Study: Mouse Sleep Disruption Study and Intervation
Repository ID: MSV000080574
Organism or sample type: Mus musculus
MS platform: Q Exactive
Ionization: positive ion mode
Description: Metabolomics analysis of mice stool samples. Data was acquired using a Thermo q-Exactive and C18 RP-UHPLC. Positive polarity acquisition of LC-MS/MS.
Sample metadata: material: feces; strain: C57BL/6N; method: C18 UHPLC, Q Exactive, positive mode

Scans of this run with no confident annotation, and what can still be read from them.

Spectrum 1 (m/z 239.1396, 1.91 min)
70.065, 68 [C4H8N+]
82.065, 86 [C5H8N+]
84.081, 337 [C5H10N+]
86.096, 61 [C5H12N+]
89.060, 43
126.055, 73 [C6H8NO2+]
130.086, 110
134.096, 147 [C9H12N+]
136.062, 52
148.112, 279 [C10H14N+]
175.123, 729 [C11H15N2+]
176.126, 117
193.134, 65 [C11H17N2O+]
194.117, 262 [C11H16NO2+]
197.092, 53 [C9H13N2O3+]
197.128, 66 [C10H17N2O2+]
211.144, 309 [C11H19N2O2+]
221.128, 999 [C12H17N2O2+]
222.076, 106
222.131, 123
225.087, 231
239.139, 323 [C12H19N2O3+ precursor]
-> Ion C12H19N2O3+, likely [M+H]+ of C12H18N2O3; structure open. Estimated probability 0.71.

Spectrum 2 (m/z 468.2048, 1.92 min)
70.065, 293 [C4H8N+]
72.081, 122 [C4H10N+]
74.060, 51 [C3H8NO+]
84.044, 70 [C4H6NO+]
84.081, 286 [C5H10N+]
86.096, 294 [C5H12N+]
110.071, 237 [C5H8N3+]
116.070, 234 [C5H10NO2+]
120.081, 82
129.102, 78 [C6H13N2O+]
130.086, 88
136.075, 56 [C8H10NO+]
168.077, 803 [C7H10N3O2+]
169.081, 53
196.071, 999 [C8H10N3O3+]
197.075, 88
213.123, 73 [C10H17N2O3+]
229.154, 43 [C11H21N2O3+]
240.061, 64 [C9H10N3O5+]
281.160, 74
309.155, 225
353.145, 39
-> Ion C20H30N5O8+, likely [M+H]+ of C20H29N5O8; structure open. Estimated probability 0.74.

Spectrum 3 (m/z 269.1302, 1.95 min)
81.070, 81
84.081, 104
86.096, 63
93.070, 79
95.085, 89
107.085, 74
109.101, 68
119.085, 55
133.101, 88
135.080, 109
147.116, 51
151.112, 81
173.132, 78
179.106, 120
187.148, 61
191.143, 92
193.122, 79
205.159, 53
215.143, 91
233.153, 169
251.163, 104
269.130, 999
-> Precursor loses HCl to 233.153. Small ions: 173.132 C13H17+, 147.116 C11H15+, 133.101 C10H13+, 119.085 C9H11+, 109.101 C8H13+, 107.085 C8H11+, 95.085 C7H11+, 93.070 C7H9+, 86.096 C5H12N+, 84.081 C5H10N+, 81.070 C6H9+. Possible markers: 86.096 (leucine or isoleucine immonium), 84.081 (lysine or pipecolate immonium).

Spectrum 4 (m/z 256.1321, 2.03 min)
55.055, 145 [C4H7+]
59.050, 27 [C3H7O+]
67.055, 21
69.070, 34 [C5H9+]
70.065, 64 [C4H8N+]
72.081, 34 [C4H10N+]
83.049, 80 [C5H7O+]
84.081, 134 [C5H10N+]
86.096, 48 [C5H12N+]
99.044, 24
101.060, 241 [C5H9O2+]
110.071, 24
112.076, 68 [C6H10NO+]
114.091, 27 [C6H12NO+]
116.071, 38 [C5H10NO2+]
125.096, 21
140.070, 137 [C7H10NO2+]
156.081, 633 [C11H10N+]
157.084, 81
238.107, 27
239.150, 25
256.133, 999 [C16H18NO2+ precursor]
-> Ion C16H18NO2+, likely [M]+ of C16H18NO2; structure open. Estimated probability 0.89.
Possible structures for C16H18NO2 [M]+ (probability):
O=C(O)CCCC[n+]1ccc(-c2ccccc2)cc1 (in silico) (18%)
O=C(O)CCCC[n+]1cccc(-c2ccccc2)c1 (in silico) (3%)
not listed (79%)

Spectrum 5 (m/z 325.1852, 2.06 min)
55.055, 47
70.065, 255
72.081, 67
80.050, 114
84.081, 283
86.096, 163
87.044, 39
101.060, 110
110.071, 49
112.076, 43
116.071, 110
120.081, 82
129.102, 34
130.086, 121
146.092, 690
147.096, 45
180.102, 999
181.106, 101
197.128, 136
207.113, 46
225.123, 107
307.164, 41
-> Small ions: 116.071 C5H10NO2+, 86.096 C5H12N+, 84.081 C5H10N+, 80.050 C5H6N+, 72.081 C4H10N+, 70.065 C4H8N+. Possible markers: 86.096 (leucine or isoleucine immonium), 84.081 (lysine or pipecolate immonium), 70.065 (proline immonium).

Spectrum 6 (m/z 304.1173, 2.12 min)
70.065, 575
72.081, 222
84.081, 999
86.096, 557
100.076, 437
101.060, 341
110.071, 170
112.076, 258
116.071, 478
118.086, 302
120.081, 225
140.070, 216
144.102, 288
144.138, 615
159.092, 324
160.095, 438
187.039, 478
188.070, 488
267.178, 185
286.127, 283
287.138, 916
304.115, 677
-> Small ions: 118.086 C5H12NO2+, 116.071 C5H10NO2+, 86.096 C5H12N+, 84.081 C5H10N+, 72.081 C4H10N+, 70.065 C4H8N+. Possible markers: 86.096 (leucine or isoleucine immonium), 84.081 (lysine or pipecolate immonium), 70.065 (proline immonium).

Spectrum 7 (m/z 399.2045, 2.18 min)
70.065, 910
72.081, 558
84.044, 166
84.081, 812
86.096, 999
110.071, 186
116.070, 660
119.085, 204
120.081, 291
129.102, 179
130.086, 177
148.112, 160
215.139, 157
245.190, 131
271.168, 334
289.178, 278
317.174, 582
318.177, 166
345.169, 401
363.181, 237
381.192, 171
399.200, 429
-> Small ions: 148.112 C10H14N+, 119.085 C9H11+, 116.070 C5H10NO2+, 86.096 C5H12N+, 84.081 C5H10N+, 84.044 C4H6NO+, 72.081 C4H10N+, 70.065 C4H8N+. Possible markers: 86.096 (leucine or isoleucine immonium), 84.081 (lysine or pipecolate immonium), 84.044 (glutamate or glutamine fragment). Candidate ion formulas, none certain: C21H27N4O4+, score 0.10.

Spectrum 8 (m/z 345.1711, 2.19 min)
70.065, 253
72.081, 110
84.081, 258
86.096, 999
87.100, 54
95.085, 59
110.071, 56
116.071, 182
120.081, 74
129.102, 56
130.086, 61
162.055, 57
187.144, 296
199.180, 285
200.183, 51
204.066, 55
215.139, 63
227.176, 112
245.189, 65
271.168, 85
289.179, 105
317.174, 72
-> Small ions: 116.071 C5H10NO2+, 95.085 C7H11+, 86.096 C5H12N+, 84.081 C5H10N+, 72.081 C4H10N+, 70.065 C4H8N+. Possible markers: 86.096 (leucine or isoleucine immonium), 84.081 (lysine or pipecolate immonium), 70.065 (proline immonium).

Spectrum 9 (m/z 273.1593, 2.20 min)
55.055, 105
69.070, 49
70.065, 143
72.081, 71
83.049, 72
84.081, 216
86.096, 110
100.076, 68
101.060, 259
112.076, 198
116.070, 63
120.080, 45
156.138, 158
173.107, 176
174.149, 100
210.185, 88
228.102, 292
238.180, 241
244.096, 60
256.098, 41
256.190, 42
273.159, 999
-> Precursor loses C2H7N to 228.102. Small ions: 116.070 C5H10NO2+, 86.096 C5H12N+, 84.081 C5H10N+, 72.081 C4H10N+, 70.065 C4H8N+, 69.070 C5H9+, 55.055 C4H7+. Possible markers: 86.096 (leucine or isoleucine immonium), 84.081 (lysine or pipecolate immonium), 70.065 (proline immonium).

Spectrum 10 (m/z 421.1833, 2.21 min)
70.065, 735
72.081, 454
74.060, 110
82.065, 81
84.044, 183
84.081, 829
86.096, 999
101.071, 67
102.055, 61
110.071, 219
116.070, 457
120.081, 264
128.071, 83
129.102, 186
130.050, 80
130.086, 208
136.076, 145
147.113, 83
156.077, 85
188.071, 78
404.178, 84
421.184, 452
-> Small ions: 130.050 C5H8NO3+, 116.070 C5H10NO2+, 102.055 C4H8NO2+, 101.071 C4H9N2O+, 86.096 C5H12N+, 84.081 C5H10N+, 84.044 C4H6NO+, 82.065 C5H8N+, 74.060 C3H8NO+, 72.081 C4H10N+, 70.065 C4H8N+. Possible markers: 86.096 (leucine or isoleucine immonium), 84.081 (lysine or pipecolate immonium), 84.044 (glutamate or glutamine fragment). Candidate ion formulas, none certain: C17H29N2O10+, score 0.23.

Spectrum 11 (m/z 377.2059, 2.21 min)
56.050, 61 [C3H6N+]
60.045, 58 [C2H6NO+]
70.065, 711 [C4H8N+]
72.081, 278 [C4H10N+]
74.060, 57 [C3H8NO+]
84.045, 84 [C4H6NO+]
84.081, 599 [C5H10N+]
86.096, 999 [C5H12N+]
110.071, 123
116.070, 697 [C5H10NO2+]
120.081, 382
129.102, 125 [C6H13N2O+]
130.086, 174
136.076, 63 [C8H10NO+]
157.097, 73 [C7H13N2O2+]
199.181, 114 [C11H23N2O+]
233.165, 176 [C14H21N2O+]
235.107, 61 [C12H15N2O3+]
259.144, 60 [C15H19N2O2+]
273.123, 72 [C15H17N2O3+]
334.172, 91
377.208, 645 [C20H29N2O5+ precursor]
-> Ion formula probably C20H29N2O5+. This ion alone may not settle the call. Estimated probability 0.59.

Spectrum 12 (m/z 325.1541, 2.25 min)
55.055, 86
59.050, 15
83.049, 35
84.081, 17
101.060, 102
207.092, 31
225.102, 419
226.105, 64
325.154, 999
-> Candidate ion formulas, none certain: C19H21N2O3+, score 0.89. Top candidate: [M+H]+ of C19H20N2O3. Under C19H21N2O3+: main product ions: 225.102 C14H13N2O+, 207.092 C14H11N2+, 101.060 C5H9O2+, 84.081 C5H10N+, 83.049 C5H7O+, 55.055 C4H7+.

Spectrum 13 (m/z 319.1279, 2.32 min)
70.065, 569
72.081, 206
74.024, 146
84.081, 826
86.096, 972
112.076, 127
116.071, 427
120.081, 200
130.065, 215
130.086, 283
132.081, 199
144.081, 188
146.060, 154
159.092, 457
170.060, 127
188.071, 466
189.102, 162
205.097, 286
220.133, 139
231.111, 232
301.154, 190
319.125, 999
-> Candidate ion formulas, none certain: C16H19N2O5+, score 0.88. Top candidate: [M+H]+ of C16H18N2O5. Under C16H19N2O5+: fragment formulas: 220.133 C13H18NO2+, 205.097 C11H13N2O2+, 189.102 C11H13N2O+, 188.071 C11H10NO2+, 170.060 C11H8NO+, 159.092 C10H11N2+, 146.060 C9H8NO+, 144.081 C10H10N+, 132.081 C9H10N+, 130.065 C9H8N+, 116.071 C5H10NO2+, 112.076 C6H10NO+, 86.096 C5H12N+, 84.081 C5H10N+, 74.024 C2H4NO2+, 72.081 C4H10N+, 70.065 C4H8N+.

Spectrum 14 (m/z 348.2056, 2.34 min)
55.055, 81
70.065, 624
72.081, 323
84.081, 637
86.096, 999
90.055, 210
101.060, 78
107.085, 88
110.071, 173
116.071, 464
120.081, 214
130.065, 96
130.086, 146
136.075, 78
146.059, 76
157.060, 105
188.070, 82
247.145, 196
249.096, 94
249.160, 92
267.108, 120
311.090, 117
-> Small ions: 157.060 C6H9N2O3+, 130.065 C9H8N+, 116.071 C5H10NO2+, 107.085 C8H11+, 90.055 C3H8NO2+, 86.096 C5H12N+, 84.081 C5H10N+, 72.081 C4H10N+, 70.065 C4H8N+, 55.055 C4H7+. Possible markers: 86.096 (leucine or isoleucine immonium), 84.081 (lysine or pipecolate immonium), 70.065 (proline immonium).

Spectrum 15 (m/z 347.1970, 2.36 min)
70.065, 186 [C4H8N+]
72.081, 122 [C4H10N+]
84.081, 206 [C5H10N+]
86.096, 316 [C5H12N+]
90.055, 46 [C3H8NO2+]
101.059, 30 [C5H9O2+]
110.071, 37
116.070, 91 [C5H10NO2+]
120.081, 77
129.102, 32 [C6H13N2O+]
130.065, 45 [C9H8N+]
130.086, 49
157.060, 58 [C6H9N2O3+]
184.075, 34 [C12H10NO+]
187.144, 41 [C9H19N2O2+]
188.070, 36 [C11H10NO2+]
204.063, 31
229.097, 31 [C13H13N2O2+]
247.144, 140 [C14H19N2O2+]
268.070, 32
311.090, 62
347.196, 999 [C19H27N2O4+ precursor]
-> Ion formula probably C19H27N2O4+. This ion alone may not settle the call. Estimated probability 0.52.

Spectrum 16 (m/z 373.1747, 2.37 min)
70.065, 239 [C4H8N+]
72.081, 199 [C4H10N+]
82.065, 178 [C5H8N+]
84.081, 862 [C5H10N+]
86.097, 999 [C5H12N+]
110.071, 120
116.071, 186 [C5H10NO2+]
120.080, 81
128.071, 212 [C6H10NO2+]
129.102, 71 [C6H13N2O+]
130.086, 214
132.102, 114 [C6H14NO2+]
134.096, 71 [C9H12N+]
140.069, 140 [C7H10NO2+]
143.118, 75 [C7H15N2O+]
156.077, 148
197.129, 71 [C10H17N2O2+]
215.139, 235 [C10H19N2O3+]
243.134, 256 [C11H19N2O4+]
309.217, 94
355.223, 265
373.179, 167 [C20H25N2O5+ precursor]
-> Ion formula probably C20H25N2O5+. This ion alone may not settle the call. Estimated probability 0.56.

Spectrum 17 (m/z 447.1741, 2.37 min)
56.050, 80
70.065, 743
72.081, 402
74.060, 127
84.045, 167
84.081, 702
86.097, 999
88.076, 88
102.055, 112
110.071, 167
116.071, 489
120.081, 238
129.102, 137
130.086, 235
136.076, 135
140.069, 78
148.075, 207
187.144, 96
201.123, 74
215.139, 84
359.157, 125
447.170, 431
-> Small ions: 116.071 C5H10NO2+, 102.055 C4H8NO2+, 88.076 C4H10NO+, 86.097 C5H12N+, 84.081 C5H10N+, 84.045 C4H6NO+, 74.060 C3H8NO+, 72.081 C4H10N+, 70.065 C4H8N+, 56.050 C3H6N+. Possible markers: 86.097 (leucine or isoleucine immonium), 84.081 (lysine or pipecolate immonium), 84.045 (glutamate or glutamine fragment). Candidate ion formulas, none certain: C22H27N2O8+, score 0.08.

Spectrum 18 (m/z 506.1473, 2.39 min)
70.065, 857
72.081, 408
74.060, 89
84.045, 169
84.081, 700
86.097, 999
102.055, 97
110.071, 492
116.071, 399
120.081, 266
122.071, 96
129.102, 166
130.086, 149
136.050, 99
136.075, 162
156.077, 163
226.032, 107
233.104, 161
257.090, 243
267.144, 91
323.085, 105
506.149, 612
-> Small ions: 116.071 C5H10NO2+, 102.055 C4H8NO2+, 86.097 C5H12N+, 84.081 C5H10N+, 84.045 C4H6NO+, 74.060 C3H8NO+, 72.081 C4H10N+, 70.065 C4H8N+. Possible markers: 86.097 (leucine or isoleucine immonium), 84.081 (lysine or pipecolate immonium), 84.045 (glutamate or glutamine fragment).

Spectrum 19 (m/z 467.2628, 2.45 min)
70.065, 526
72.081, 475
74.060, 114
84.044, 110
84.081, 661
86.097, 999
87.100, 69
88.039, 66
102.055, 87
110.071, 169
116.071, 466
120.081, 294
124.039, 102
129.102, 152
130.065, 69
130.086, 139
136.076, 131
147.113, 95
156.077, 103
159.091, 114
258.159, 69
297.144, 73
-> Small ions: 159.091 C10H11N2+, 130.065 C9H8N+, 116.071 C5H10NO2+, 102.055 C4H8NO2+, 88.039 C3H6NO2+, 86.097 C5H12N+, 84.081 C5H10N+, 84.044 C4H6NO+, 74.060 C3H8NO+, 72.081 C4H10N+, 70.065 C4H8N+. Possible markers: 86.097 (leucine or isoleucine immonium), 84.081 (lysine or pipecolate immonium), 70.065 (proline immonium).

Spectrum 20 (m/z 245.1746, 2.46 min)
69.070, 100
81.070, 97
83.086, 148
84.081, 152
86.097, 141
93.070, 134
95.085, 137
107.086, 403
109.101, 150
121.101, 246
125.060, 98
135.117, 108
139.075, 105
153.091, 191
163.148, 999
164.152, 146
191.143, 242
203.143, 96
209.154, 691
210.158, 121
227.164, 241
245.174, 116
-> Precursor loses H2O to 227.164, 2 H2O to 209.154, 3 H2O to 191.143. Small ions: 109.101 C8H13+, 95.085 C7H11+, 86.097 C5H12N+, 84.081 C5H10N+, 83.086 C6H11+, 81.070 C6H9+, 69.070 C5H9+. Possible markers: 84.081 (lysine or pipecolate immonium).

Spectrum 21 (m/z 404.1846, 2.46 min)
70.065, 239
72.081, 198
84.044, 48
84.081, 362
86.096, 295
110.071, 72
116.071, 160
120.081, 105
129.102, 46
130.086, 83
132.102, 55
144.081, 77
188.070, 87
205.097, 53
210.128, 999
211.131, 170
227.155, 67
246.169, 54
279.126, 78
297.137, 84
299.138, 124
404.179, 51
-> Small ions: 144.081 C10H10N+, 116.071 C5H10NO2+, 86.096 C5H12N+, 84.081 C5H10N+, 72.081 C4H10N+, 70.065 C4H8N+. Possible markers: 86.096 (leucine or isoleucine immonium), 84.081 (lysine or pipecolate immonium), 70.065 (proline immonium). Candidate ion formulas, none certain: C17H30N3O6S+, score 0.15.

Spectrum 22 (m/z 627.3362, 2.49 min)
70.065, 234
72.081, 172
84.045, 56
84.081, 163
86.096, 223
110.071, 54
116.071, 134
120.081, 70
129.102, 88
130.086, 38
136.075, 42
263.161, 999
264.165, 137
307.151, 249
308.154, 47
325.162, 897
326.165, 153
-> Small ions: 116.071 C5H10NO2+, 86.096 C5H12N+, 84.081 C5H10N+, 84.045 C4H6NO+, 72.081 C4H10N+, 70.065 C4H8N+. Possible markers: 86.096 (leucine or isoleucine immonium), 84.081 (lysine or pipecolate immonium), 70.065 (proline immonium).
